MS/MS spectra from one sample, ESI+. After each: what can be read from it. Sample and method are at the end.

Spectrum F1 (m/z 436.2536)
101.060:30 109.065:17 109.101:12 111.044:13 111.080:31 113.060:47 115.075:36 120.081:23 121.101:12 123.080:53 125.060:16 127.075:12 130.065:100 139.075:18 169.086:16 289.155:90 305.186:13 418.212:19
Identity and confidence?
Best ion formula, uncertain: C20H38NO9+. This scan alone may not settle the call. Estimated probability 0.86. Elutes at 5.1 min.
Fragment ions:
- 169.086 C9H13O3+
- 139.075 C8H11O2+
- 127.075 C7H11O2+
- 125.060 C7H9O2+
- 123.080 C8H11O+
- 121.101 C9H13+
- 115.075 C6H11O2+
- 113.060 C6H9O2+
- 111.080 C7H11O+
- 111.044 C6H7O2+
- 109.101 C8H13+
- 109.065 C7H9O+
- 101.060 C5H9O2+

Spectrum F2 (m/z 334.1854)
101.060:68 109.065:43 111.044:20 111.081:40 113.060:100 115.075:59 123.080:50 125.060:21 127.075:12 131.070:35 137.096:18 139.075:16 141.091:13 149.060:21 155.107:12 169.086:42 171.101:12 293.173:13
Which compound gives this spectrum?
C15H28NO7+; most likely C15H24O7 as [M+NH4]+. No structure assigned. Estimated probability 0.88. Elutes at 5.1 min.
Fragment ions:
- 171.101 C9H15O3+
- 169.086 C9H13O3+
- 155.107 C9H15O2+
- 149.060 C9H9O2+
- 141.091 C8H13O2+
- 139.075 C8H11O2+
- 137.096 C9H13O+
- 131.070 C6H11O3+
- 127.075 C7H11O2+
- 125.060 C7H9O2+
- 123.080 C8H11O+
- 115.075 C6H11O2+
- 113.060 C6H9O2+
- 111.081 C7H11O+
- 111.044 C6H7O2+
- 109.065 C7H9O+
- 101.060 C5H9O2+

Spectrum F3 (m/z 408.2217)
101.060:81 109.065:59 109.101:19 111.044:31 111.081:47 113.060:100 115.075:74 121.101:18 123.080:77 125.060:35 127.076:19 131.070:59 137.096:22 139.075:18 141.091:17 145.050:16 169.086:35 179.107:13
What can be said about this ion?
C18H34NO9+; most likely C18H30O9 as [M+NH4]+. No structure assigned. Estimated probability 0.76. Elutes at 5.3 min.
Fragment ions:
- 179.107 C11H15O2+
- 169.086 C9H13O3+
- 145.050 C6H9O4+
- 141.091 C8H13O2+
- 139.075 C8H11O2+
- 137.096 C9H13O+
- 131.070 C6H11O3+
- 127.076 C7H11O2+
- 125.060 C7H9O2+
- 123.080 C8H11O+
- 121.101 C9H13+
- 115.075 C6H11O2+
- 113.060 C6H9O2+
- 111.081 C7H11O+
- 111.044 C6H7O2+
- 109.101 C8H13+
- 109.065 C7H9O+
- 101.060 C5H9O2+

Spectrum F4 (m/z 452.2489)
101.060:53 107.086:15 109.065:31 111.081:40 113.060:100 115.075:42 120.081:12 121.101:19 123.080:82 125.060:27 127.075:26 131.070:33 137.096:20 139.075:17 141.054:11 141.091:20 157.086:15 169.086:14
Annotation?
Best ion formula, uncertain: C20H38NO10+. Estimated probability 0.55. Elutes at 5.4 min.
Fragment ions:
- 169.086 C9H13O3+
- 157.086 C8H13O3+
- 141.091 C8H13O2+
- 141.054 C7H9O3+
- 139.075 C8H11O2+
- 137.096 C9H13O+
- 131.070 C6H11O3+
- 127.075 C7H11O2+
- 125.060 C7H9O2+
- 123.080 C8H11O+
- 121.101 C9H13+
- 115.075 C6H11O2+
- 113.060 C6H9O2+
- 111.081 C7H11O+
- 109.065 C7H9O+
- 107.086 C8H11+
- 101.060 C5H9O2+

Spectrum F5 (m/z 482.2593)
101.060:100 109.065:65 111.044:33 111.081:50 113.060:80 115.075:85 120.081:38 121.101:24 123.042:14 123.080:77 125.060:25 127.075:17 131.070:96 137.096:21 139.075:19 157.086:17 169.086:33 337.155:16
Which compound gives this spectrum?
Ranked ion formulas (unconfirmed): C21H40NO11+, score 0.86. Top candidate: [M+NH4]+ of C21H36O11. Under C21H40NO11+: fragment formulas: 169.086 C9H13O3+, 157.086 C8H13O3+, 139.075 C8H11O2+, 137.096 C9H13O+, 131.070 C6H11O3+, 127.075 C7H11O2+, 125.060 C7H9O2+, 123.080 C8H11O+, 121.101 C9H13+, 115.075 C6H11O2+, 113.060 C6H9O2+, 111.081 C7H11O+, 111.044 C6H7O2+, 109.065 C7H9O+, 101.060 C5H9O2+. Elutes at 5.4 min.

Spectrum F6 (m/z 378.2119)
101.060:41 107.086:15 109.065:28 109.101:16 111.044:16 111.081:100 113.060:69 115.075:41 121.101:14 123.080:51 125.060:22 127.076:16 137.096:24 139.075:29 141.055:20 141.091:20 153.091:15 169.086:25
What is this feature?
Best ion formula, uncertain: C17H32NO8+. Estimated probability 0.58. Elutes at 5.4 min.
Fragment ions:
- 169.086 C9H13O3+
- 153.091 C9H13O2+
- 141.091 C8H13O2+
- 141.055 C7H9O3+
- 139.075 C8H11O2+
- 137.096 C9H13O+
- 127.076 C7H11O2+
- 125.060 C7H9O2+
- 123.080 C8H11O+
- 121.101 C9H13+
- 115.075 C6H11O2+
- 113.060 C6H9O2+
- 111.081 C7H11O+
- 111.044 C6H7O2+
- 109.101 C8H13+
- 109.065 C7H9O+
- 107.086 C8H11+
- 101.060 C5H9O2+

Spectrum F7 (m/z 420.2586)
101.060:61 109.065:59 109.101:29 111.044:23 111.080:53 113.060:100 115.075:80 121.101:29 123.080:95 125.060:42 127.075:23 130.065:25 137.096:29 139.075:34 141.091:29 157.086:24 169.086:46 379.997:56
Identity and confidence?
Best ion formula, uncertain: C20H38NO8+. Estimated probability 0.89. Elutes at 5.5 min.
Fragment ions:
- 169.086 C9H13O3+
- 157.086 C8H13O3+
- 141.091 C8H13O2+
- 139.075 C8H11O2+
- 137.096 C9H13O+
- 127.075 C7H11O2+
- 125.060 C7H9O2+
- 123.080 C8H11O+
- 121.101 C9H13+
- 115.075 C6H11O2+
- 113.060 C6H9O2+
- 111.080 C7H11O+
- 111.044 C6H7O2+
- 109.101 C8H13+
- 109.065 C7H9O+
- 101.060 C5H9O2+

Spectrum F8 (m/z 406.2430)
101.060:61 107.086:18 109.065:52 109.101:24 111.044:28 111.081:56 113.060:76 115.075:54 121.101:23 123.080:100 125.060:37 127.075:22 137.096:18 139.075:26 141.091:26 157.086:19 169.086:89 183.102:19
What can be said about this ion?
C19H36NO8+; most likely C19H32O8 as [M+NH4]+. No structure assigned. Estimated probability 0.90. Elutes at 5.6 min.
Fragment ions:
- 183.102 C10H15O3+
- 169.086 C9H13O3+
- 157.086 C8H13O3+
- 141.091 C8H13O2+
- 139.075 C8H11O2+
- 137.096 C9H13O+
- 127.075 C7H11O2+
- 125.060 C7H9O2+
- 123.080 C8H11O+
- 121.101 C9H13+
- 115.075 C6H11O2+
- 113.060 C6H9O2+
- 111.081 C7H11O+
- 111.044 C6H7O2+
- 109.101 C8H13+
- 109.065 C7H9O+
- 107.086 C8H11+
- 101.060 C5H9O2+

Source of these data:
Sample origin: Streptomyces sp. YR375
Acquired on: Q Exactive
Preparation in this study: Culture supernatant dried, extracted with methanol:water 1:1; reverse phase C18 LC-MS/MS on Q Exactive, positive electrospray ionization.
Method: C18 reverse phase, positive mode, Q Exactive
Medium: R2A
Extract: methanol-water (1:1)
Material: culture supernatant
Strain: Streptomyces sp. YR375
Title: Populus trees 153 microbial isolates
Tags: Populus tree, Plant-microbiome
